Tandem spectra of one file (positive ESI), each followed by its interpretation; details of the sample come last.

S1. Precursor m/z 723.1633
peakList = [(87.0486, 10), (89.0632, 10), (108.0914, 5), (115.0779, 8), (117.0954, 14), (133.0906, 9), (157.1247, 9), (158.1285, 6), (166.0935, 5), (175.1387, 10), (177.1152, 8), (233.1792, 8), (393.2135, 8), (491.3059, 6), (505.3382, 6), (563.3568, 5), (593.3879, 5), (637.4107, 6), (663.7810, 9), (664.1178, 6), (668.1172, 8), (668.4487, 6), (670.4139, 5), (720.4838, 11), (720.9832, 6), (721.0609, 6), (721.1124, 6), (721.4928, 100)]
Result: No confident formula. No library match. Retention 9.0 min.

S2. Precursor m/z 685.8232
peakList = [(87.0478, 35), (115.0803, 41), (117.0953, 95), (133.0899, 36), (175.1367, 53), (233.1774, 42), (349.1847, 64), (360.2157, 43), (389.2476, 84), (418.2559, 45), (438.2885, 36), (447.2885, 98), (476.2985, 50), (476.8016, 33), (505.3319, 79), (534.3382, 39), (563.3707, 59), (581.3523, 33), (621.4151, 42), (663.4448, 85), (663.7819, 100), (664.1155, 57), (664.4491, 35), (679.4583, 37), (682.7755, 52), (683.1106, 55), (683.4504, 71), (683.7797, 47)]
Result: No confident formula. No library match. Retention 9.8 min.

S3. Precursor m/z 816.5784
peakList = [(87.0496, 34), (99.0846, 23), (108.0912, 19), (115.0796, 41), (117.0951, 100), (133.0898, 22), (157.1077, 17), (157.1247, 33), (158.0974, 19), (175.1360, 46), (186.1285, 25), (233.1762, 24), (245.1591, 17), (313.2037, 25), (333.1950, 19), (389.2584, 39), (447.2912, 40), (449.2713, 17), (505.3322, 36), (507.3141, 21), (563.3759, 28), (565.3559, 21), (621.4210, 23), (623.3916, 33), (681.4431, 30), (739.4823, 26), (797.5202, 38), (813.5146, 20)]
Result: No confident formula. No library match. Retention 9.0 min.

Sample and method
Organism: Mus musculus
Mass spectrometer: impact
Preparation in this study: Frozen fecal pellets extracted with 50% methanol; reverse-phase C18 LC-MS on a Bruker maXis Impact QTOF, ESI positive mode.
Treatment: uninfected control
Time: day 64 post-infection
Infection phase: post
Method: LC-MS C18 positive ESI, maXis Impact
Health: healthy
Material: feces
Extract: 50% methanol
Latitude and longitude as deposited: 32.84 N, 117.26 W
Keywords: Chagas, fecal, Trypanosoma cruzi
